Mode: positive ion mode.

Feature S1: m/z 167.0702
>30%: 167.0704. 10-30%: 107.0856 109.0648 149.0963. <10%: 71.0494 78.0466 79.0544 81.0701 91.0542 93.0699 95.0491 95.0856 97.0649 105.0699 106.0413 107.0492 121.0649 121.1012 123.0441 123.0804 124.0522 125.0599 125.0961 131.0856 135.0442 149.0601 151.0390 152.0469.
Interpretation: C9H11O3+; most likely C9H10O3 as [M+H]+. No structure assigned. Confidence 0.83. Retention time: 2.9 min.
Annotated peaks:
- 167.0704 C9H11O3+ (precursor)
- 152.0469 C8H8O3+•
- 151.0390 C8H7O3+ (CH4 lost)
- 149.0601 C9H9O2+ (H2O lost)
- 135.0442 C8H7O2+ (CH4O lost)
- 125.0599 C7H9O2+ (C2H2O lost)
- 124.0522 C7H8O2+•
- 123.0441 C7H7O2+ (C2H4O lost)
- 121.0649 C8H9O+ (CH2O2 lost)
- 109.0648 C7H9O+ (C2H2O2 lost)
- 107.0492 C7H7O+ (C2H4O2 lost)
- 105.0699 C8H9+ (CH2O3 lost)
- 97.0649 C6H9O+ (C3H2O2 lost)
- 95.0856 C7H11+ (C2O3 lost)
- 95.0491 C6H7O+ (C3H4O2 lost)
- 93.0699 C7H9+ (C2H2O3 lost)
- 91.0542 C7H7+ (C2H4O3 lost)
- 81.0701 C6H9+ (C3H2O3 lost)
- 79.0544 C6H7+ (C3H4O3 lost)
- 71.0494 C4H7O+ (C5H4O2 lost)

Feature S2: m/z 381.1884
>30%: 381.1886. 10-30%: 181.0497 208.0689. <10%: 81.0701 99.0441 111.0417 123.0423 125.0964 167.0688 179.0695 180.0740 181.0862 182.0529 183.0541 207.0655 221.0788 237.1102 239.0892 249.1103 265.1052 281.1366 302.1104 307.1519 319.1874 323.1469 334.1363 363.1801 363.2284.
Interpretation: C18H30NaO7+; most likely C18H30O7 as [M+Na]+. No structure assigned. A better scan would help confirm this. Confidence 0.77. Retention time: 2.9 min.
Annotated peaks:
- 381.1886 C18H30NaO7+ (precursor)
- 323.1469 C15H24NaO6+ (C3H6O lost)
- 319.1874 C17H28NaO4+ (CH2O3 lost)
- 307.1519 C15H24NaO5+ (C3H6O2 lost)
- 281.1366 C13H22NaO5+ (C5H8O2 lost)
- 265.1052 C12H18NaO5+ (C6H12O2 lost)
- 249.1103 C12H18NaO4+ (C6H12O3 lost)
- 239.0892 C10H16NaO5+ (C8H14O2 lost)
- 237.1102 C11H18NaO4+ (C7H12O3 lost)
- 221.0788 C10H14NaO4+ (C8H16O3 lost)
- 207.0655 C11H11O4+ (C7H19NaO3 lost)
- 181.0862 C10H13O3+
- 181.0497 C9H9O4+
- 179.0695 C10H11O3+
- 167.0688 C7H12NaO3+
- 123.0423 C5H8NaO2+
- 111.0417 C4H8NaO2+
- 99.0441 C5H7O2+
- 81.0701 C6H9+

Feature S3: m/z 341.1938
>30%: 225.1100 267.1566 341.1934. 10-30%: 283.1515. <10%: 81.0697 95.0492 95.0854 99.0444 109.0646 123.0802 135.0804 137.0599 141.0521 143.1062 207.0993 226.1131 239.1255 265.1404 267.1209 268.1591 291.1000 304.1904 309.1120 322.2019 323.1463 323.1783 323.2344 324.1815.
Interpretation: C16H30NaO6+; most likely C16H30O6 as [M+Na]+. No structure assigned. Confidence 0.78. Retention time: 2.9 min.
Annotated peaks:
- 341.1934 C16H30NaO6+ (precursor)
- 283.1515 C13H24NaO5+ (C3H6O lost)
- 267.1566 C13H24NaO4+ (C3H6O2 lost)
- 267.1209 C12H20NaO5+ (C4H10O lost)
- 239.1255 C11H20NaO4+ (C5H10O2 lost)
- 225.1100 C10H18NaO4+ (C6H12O2 lost)
- 137.0599 C8H9O2+
- 99.0444 C5H7O2+
- 95.0492 C6H7O+

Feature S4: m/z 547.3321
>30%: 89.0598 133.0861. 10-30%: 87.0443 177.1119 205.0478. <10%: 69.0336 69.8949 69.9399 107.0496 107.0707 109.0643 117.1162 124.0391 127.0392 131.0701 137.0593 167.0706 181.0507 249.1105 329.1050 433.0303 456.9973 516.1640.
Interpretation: Likely dodecaethylene glycol, OCCOCCOCCOCCOCCOCCOCCOCCOCCOCCOCCOCCO or a close isomer (C24H50O13, [M+H]+). Class: Organooxygen compounds. Confidence 0.81. Retention time: 3.0 min.
Candidates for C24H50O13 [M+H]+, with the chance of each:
- dodecaethylene glycol, OCCOCCOCCOCCOCCOCCOCCOCCOCCOCCOCCOCCO (0.41)
- none of these (0.59)
Annotated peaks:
- 177.1119 C8H17O4+
- 133.0861 C6H13O3+
- 89.0598 C4H9O2+
- 87.0443 C4H7O2+

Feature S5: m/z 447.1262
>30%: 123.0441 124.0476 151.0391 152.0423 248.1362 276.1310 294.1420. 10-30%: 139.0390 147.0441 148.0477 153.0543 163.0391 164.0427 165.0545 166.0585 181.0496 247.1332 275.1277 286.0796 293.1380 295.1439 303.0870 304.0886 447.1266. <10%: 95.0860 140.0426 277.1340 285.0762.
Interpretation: Tentative composition C20H24NaO10+. A better scan would help confirm this. Confidence 0.81. Retention time: 3.0 min.
Annotated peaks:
- 447.1266 C20H24NaO10+ (precursor)
- 303.0870 C16H15O6+ (C4H9NaO4 lost)
- 293.1380 C16H21O5+ (C4H3NaO5 lost)
- 285.0762 C16H13O5+ (C4H11NaO5 lost)
- 275.1277 C16H19O4+ (C4H5NaO6 lost)
- 247.1332 C15H19O3+ (C5H5NaO7 lost)
- 181.0496 C9H9O4+
- 165.0545 C9H9O3+
- 163.0391 C9H7O3+
- 153.0543 C8H9O3+
- 151.0391 C8H7O3+
- 147.0441 C9H7O2+
- 139.0390 C7H7O3+
- 123.0441 C7H7O2+
- 95.0860 C7H11+

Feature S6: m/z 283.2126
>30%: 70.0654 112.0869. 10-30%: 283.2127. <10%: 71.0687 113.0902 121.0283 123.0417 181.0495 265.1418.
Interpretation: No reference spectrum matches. Candidate ion formulas, none certain: C14H27N4O2+ 0.65. The first would be C14H26N4O2 as [M+H]+. Under C14H27N4O2+: peaks explained: 112.0869 C5H10N3+, 70.0654 C4H8N+. Retention time: 3.0 min.

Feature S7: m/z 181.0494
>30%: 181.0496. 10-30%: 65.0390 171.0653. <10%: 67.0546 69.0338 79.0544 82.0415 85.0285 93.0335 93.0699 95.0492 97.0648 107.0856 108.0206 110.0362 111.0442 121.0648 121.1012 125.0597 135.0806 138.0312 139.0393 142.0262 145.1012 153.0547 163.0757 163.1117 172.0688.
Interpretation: Composition C9H9O4+; not identified further. Possibly formed in the source. Confidence 1.00. Retention time: 3.0 min.
Annotated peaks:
- 181.0496 C9H9O4+ (precursor)
- 153.0547 C8H9O3+ (CO lost)
- 142.0262 C6H6O4+•
- 139.0393 C7H7O3+ (C2H2O lost)
- 138.0312 C7H6O3+•
- 125.0597 C7H9O2+ (C2O2 lost)
- 111.0442 C6H7O2+ (C3H2O2 lost)
- 110.0362 C6H6O2+•
- 97.0648 C6H9O+ (C3O3 lost)
- 95.0492 C6H7O+ (C3H2O3 lost)
- 93.0699 C7H9+ (C2O4 lost)
- 93.0335 C6H5O+ (C3H4O3 lost)
- 85.0285 C4H5O2+ (C5H4O2 lost)
- 79.0544 C6H7+ (C3H2O4 lost)
- 69.0338 C4H5O+ (C5H4O3 lost)
- 67.0546 C5H7+ (C4H2O4 lost)
- 65.0390 C5H5+ (C4H4O4 lost)

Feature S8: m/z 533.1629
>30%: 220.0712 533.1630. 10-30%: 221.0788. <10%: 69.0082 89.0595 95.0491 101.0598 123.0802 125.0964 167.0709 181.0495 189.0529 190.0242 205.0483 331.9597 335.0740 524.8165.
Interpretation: C24H30NaO12+; most likely C24H30O12 as [M+Na]+. No structure assigned. Confidence 0.87. Retention time: 3.0 min.
Annotated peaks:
- 533.1630 C24H30NaO12+ (precursor)
- 335.0740 C14H16NaO8+ (C10H14O4 lost)
- 221.0788 C10H14NaO4+
- 220.0712 C10H13NaO4+•
- 189.0529 C9H10NaO3+
- 181.0495 C9H9O4+
- 167.0709 C9H11O3+
- 101.0598 C5H9O2+
- 95.0491 C6H7O+
- 89.0595 C4H9O2+

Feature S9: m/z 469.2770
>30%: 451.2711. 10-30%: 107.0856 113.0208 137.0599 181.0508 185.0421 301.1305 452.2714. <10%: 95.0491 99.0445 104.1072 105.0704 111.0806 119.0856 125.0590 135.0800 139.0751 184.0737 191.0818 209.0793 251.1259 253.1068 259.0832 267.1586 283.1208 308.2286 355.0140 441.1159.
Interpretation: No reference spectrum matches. No formula scored well. Small ions: 119.0856 C9H11+, 111.0806 C7H11O+, 107.0856 C8H11+, 105.0704 C8H9+, 104.1072 C5H14NO+, 99.0445 C5H7O2+, 95.0491 C6H7O+. Retention time: 3.0 min.

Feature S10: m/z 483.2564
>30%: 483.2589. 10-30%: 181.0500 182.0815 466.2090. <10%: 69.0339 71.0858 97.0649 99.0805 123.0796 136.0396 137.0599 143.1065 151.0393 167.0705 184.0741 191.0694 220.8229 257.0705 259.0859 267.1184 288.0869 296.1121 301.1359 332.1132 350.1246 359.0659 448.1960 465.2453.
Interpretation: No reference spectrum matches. No formula scored well. Precursor loses H2O to 465.2453. Small ions: 143.1065 C8H15O2+, 99.0805 C6H11O+, 97.0649 C6H9O+, 71.0858 C5H11+, 69.0339 C4H5O+. Retention time: 3.0 min.

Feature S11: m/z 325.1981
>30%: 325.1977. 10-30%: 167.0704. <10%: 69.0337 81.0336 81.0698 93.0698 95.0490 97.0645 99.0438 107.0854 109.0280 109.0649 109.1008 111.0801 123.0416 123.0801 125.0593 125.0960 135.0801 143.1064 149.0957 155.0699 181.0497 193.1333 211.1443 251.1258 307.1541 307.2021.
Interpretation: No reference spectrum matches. No formula scored well. Small ions: 109.1008 C8H13+, 109.0649 C7H9O+, 107.0854 C8H11+, 95.0490 C6H7O+, 93.0698 C7H9+, 81.0698 C6H9+, 81.0336 C5H5O+, 69.0337 C4H5O+. Retention time: 3.0 min.

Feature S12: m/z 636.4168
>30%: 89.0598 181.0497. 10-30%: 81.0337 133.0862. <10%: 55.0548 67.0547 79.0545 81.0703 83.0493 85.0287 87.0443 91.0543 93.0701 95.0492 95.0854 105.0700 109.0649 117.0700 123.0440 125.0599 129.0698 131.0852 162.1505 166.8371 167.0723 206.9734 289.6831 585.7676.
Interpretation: C28H62NO14+; most likely C28H58O14 as [M+NH4]+. No structure assigned. Class: Organooxygen compounds. A better scan would help confirm this. Confidence 0.73. Retention time: 3.0 min.
Candidates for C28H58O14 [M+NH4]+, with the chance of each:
- CCOCCOCCOCCOCCOCCOCCOCCOCCOCCOCCOCCOCCOCCO (0.08)
- OCCOCCOCCOCCOCCOCCOCCCCOCCOCCOCCOCCOCCOCCO (in silico) (0.04)
- none of these (0.88)
Annotated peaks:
- 181.0497 C9H9O4+
- 133.0862 C6H13O3+
- 95.0854 C7H11+
- 89.0598 C4H9O2+
- 83.0493 C5H7O+
- 81.0703 C6H9+
- 81.0337 C5H5O+

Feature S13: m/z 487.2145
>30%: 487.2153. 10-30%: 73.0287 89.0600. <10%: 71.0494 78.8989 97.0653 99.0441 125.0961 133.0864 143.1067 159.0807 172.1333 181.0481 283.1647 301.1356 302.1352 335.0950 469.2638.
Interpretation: C21H36NaO11+; most likely C21H36O11 as [M+Na]+. No structure assigned. Confidence 0.83. Retention time: 3.0 min.
Annotated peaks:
- 487.2153 C21H36NaO11+ (precursor)
- 335.0950 C11H20NaO10+ (C10H16O lost)
- 302.1352 C14H22O7+•
- 181.0481 C7H10NaO4+
- 159.0807 C11H11O+
- 143.1067 C8H15O2+
- 133.0864 C6H13O3+
- 99.0441 C5H7O2+
- 97.0653 C6H9O+
- 89.0600 C4H9O2+
- 73.0287 C3H5O2+
- 71.0494 C4H7O+

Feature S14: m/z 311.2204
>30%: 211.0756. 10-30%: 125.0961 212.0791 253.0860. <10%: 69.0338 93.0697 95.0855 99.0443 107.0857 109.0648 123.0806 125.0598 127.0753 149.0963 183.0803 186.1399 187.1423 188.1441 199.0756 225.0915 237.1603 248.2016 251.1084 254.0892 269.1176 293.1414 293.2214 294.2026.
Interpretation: Tentative composition C18H31O4+. A better scan would help confirm this. Much of the strong signal is not assigned to this ion. Retention time: 3.0 min.

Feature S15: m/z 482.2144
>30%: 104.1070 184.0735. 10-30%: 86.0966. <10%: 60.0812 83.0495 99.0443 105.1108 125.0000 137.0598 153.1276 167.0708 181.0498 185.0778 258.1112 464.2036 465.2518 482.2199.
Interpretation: Tentative composition C20H37NO10P+. Confidence 0.70. Retention time: 3.1 min.
Annotated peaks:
- 482.2199 C20H37NO10P+ (precursor)
- 464.2036 C20H35NO9P+ (H2O lost)
- 184.0735 C5H15NO4P+
- 167.0708 C9H11O3+
- 137.0598 C8H9O2+
- 125.0000 C2H6O4P+
- 104.1070 C5H14NO+
- 86.0966 C5H12N+
- 60.0812 C3H10N+

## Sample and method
Instrument: Q Exactive
Study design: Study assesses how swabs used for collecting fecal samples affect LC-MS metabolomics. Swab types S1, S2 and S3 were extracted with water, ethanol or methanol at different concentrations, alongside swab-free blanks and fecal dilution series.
Run type: blank
Method: C18 RP-UHPLC Q Exactive positive
Project: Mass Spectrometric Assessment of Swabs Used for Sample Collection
